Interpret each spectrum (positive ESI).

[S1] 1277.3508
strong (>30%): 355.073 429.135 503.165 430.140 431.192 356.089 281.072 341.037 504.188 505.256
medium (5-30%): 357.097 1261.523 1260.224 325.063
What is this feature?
Likely siloxane background ion. A better scan would help confirm this. Confidence 0.93. It comes off at 26.1 min.

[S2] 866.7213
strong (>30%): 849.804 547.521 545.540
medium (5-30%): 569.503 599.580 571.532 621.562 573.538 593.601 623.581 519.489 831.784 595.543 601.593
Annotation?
Ion formula C55H96NO6+; adduct and structure open. A better scan would help confirm this. It comes off at 26.2 min.

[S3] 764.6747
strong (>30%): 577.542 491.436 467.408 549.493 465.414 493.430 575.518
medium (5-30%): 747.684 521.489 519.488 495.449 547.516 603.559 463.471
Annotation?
Tentative composition C47H90NO6+. It comes off at 26.2 min.

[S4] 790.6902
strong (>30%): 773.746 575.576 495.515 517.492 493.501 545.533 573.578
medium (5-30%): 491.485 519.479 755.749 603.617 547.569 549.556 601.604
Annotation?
Tentative composition C49H92NO6+. It comes off at 26.3 min.

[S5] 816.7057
strong (>30%): 799.705 [C51H93NO5+•] 521.502
medium (5-30%): 601.561 519.500 543.476 [C36H63O3+] 573.527 545.494 [C36H65O3+] 571.516 781.766 575.542 517.458 599.594 [C38H79O4+] 547.513
weak (<5%): 261.226
What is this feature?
Tentative composition C51H94NO6+. Confidence 0.80. It comes off at 26.4 min.

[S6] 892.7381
strong (>30%): 317.208 547.472 [C35H63O4+] 95.085 [C7H11+] 318.212
medium (5-30%): 121.101 [C9H13+] 548.475 573.487 [C37H65O4+] 109.101 [C8H13+] 91.054 [C7H7+] 119.085 [C9H11+] 135.117 [C10H15+] 93.069 [C7H9+] 131.085 [C10H11+] 133.101 [C10H13+]
Identity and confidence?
Ion formula C57H98NO6+; adduct and structure open. Likely class: Glycerolipids. Confidence 1.00. It comes off at 26.4 min.

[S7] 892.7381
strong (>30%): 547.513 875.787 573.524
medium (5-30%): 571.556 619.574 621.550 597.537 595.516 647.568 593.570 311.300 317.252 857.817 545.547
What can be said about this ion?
Tentative composition C57H98NO6+. It comes off at 26.4 min.

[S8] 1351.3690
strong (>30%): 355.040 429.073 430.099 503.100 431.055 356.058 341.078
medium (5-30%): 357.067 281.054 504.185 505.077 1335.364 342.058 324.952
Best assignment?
Likely siloxane background ion. A better scan would help confirm this. Confidence 0.93. It comes off at 26.4 min.

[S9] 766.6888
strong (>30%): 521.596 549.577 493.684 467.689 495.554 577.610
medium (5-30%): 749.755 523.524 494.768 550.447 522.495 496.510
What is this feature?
Ion formula C47H92NO6+; adduct and structure open. A better scan would help confirm this. It comes off at 26.6 min.

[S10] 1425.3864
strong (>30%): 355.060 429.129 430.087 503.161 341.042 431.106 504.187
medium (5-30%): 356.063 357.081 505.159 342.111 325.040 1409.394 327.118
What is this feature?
Likely siloxane background ion. A better scan would help confirm this. Confidence 0.93. It comes off at 26.7 min.

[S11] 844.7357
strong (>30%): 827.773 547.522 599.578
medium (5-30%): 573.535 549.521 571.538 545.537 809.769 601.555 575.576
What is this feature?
Tentative composition C53H98NO6+. It comes off at 26.8 min.

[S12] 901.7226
strong (>30%): 901.725 [C57H98NaO6+ (precursor)] 621.485
medium (5-30%): 599.503 [C39H67O4+] 622.489 600.507
weak (<5%): 623.500 619.470 601.517 263.237 [C18H31O+] 597.488 [C39H65O4+] 95.085 [C7H11+] 303.229 [C18H32NaO2+] 123.117 [C9H15+]
Which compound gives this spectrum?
Tentative composition C57H98NaO6+. It comes off at 26.9 min.

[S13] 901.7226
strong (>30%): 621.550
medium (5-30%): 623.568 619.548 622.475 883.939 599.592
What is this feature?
Ion formula C57H98NaO6+; adduct and structure open. A better scan would help confirm this. It comes off at 26.9 min.

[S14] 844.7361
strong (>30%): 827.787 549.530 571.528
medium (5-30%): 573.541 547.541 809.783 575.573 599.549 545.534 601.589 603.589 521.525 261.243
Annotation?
Ion formula C53H98NO6+; adduct and structure open. A better scan would help confirm this. It comes off at 27.0 min.

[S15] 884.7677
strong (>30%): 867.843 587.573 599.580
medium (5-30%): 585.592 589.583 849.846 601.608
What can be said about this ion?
Tentative composition C56H102NO6+. Some main peaks are unassigned, so the spectrum may be mixed. It comes off at 27.1 min.

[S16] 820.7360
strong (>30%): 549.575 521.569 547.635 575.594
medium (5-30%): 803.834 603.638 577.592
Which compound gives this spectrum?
Ion formula C51H98NO6+; adduct and structure open. A better scan would help confirm this. It comes off at 27.2 min.

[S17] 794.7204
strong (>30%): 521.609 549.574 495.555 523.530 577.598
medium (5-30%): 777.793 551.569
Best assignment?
Tentative composition C49H96NO6+. A better scan would help confirm this. It comes off at 27.2 min.

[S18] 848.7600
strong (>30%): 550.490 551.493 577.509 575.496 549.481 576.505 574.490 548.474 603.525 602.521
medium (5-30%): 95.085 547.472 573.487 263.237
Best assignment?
Ion formula C53H100NO6+; adduct and structure open. The selected precursor is its M+2 isotope peak. It comes off at 27.2 min.

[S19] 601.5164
strong (>30%): 601.518 [C39H69O4+ (precursor)] 95.085 [C7H11+] 109.101 [C8H13+] 121.101 [C9H13+] 135.117 [C10H15+]
medium (5-30%): 123.117 [C9H15+] 263.237 [C18H31O+] 97.101 [C7H13+] 93.070 [C7H9+] 265.253 [C18H33O+] 149.132 [C11H17+] 107.085 [C8H11+] 137.132 [C10H17+] 163.148 [C12H19+]
What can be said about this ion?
C39H69O4+; most likely C39H70O5 as [M+H-H2O]+. No structure assigned. Confidence 0.85. It comes off at 27.3 min.

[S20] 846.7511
strong (>30%): 549.495 573.512 [C37H67NO3+•] 829.748 [C53H99NO5+•] 575.504 [C37H67O4+] 601.529 547.508 [C36H67O3+]
medium (5-30%): 811.720 577.515
Which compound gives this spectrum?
Tentative composition C53H100NO6+. Confidence 0.57. It comes off at 27.3 min.

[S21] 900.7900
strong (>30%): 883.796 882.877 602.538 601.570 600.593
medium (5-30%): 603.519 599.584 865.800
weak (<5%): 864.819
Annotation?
Tentative composition C57H104NO6+. The selected precursor is its M+2 isotope peak. It comes off at 27.3 min.

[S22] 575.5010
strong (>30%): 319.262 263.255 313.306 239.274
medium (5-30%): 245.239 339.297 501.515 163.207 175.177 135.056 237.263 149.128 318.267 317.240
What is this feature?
Tentative composition C37H67O4+. It comes off at 27.4 min.

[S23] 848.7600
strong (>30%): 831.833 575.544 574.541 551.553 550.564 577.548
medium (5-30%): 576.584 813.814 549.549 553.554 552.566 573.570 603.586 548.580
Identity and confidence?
Tentative composition C53H100NO6+. The selected precursor is its M+2 isotope peak. It comes off at 27.4 min.

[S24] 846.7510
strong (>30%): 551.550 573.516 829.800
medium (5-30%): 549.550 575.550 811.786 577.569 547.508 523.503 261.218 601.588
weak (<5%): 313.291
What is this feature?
Ion formula C53H100NO6+; adduct and structure open. A better scan would help confirm this. It comes off at 27.5 min.

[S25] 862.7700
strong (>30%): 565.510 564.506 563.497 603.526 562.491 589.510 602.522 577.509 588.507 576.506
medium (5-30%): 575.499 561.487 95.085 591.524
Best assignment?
Low-mass fragments fit 95.085 C7H11+. Formula: undetermined. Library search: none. It comes off at 27.5 min.

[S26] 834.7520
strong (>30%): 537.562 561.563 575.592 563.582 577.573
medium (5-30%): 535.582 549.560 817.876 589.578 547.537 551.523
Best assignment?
Tentative composition C52H100NO6+. It comes off at 27.6 min.

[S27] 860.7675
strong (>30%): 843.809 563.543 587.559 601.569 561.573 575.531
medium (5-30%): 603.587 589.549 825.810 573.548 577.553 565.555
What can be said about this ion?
Ion formula C54H102NO6+; adduct and structure open. A better scan would help confirm this. It comes off at 27.6 min.

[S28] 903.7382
strong (>30%): 647.548 599.540 [C40H71O3+] 621.541
medium (5-30%): 597.548 648.526 577.544 623.545 600.552 625.562 885.766
weak (<5%): 622.487 327.252 [C19H35O4+]
What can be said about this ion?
Ion formula C57H100NaO6+; adduct and structure open. Likely class: Glycerolipids. A better scan would help confirm this. Confidence 0.94. It comes off at 27.6 min.

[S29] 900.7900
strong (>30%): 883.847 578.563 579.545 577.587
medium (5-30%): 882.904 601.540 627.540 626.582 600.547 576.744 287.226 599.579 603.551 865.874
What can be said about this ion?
Tentative composition C57H104NO6+. The selected precursor is its M+2 isotope peak. It comes off at 27.6 min.

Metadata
Mass spectrometer: LTQ Velos ETD
Study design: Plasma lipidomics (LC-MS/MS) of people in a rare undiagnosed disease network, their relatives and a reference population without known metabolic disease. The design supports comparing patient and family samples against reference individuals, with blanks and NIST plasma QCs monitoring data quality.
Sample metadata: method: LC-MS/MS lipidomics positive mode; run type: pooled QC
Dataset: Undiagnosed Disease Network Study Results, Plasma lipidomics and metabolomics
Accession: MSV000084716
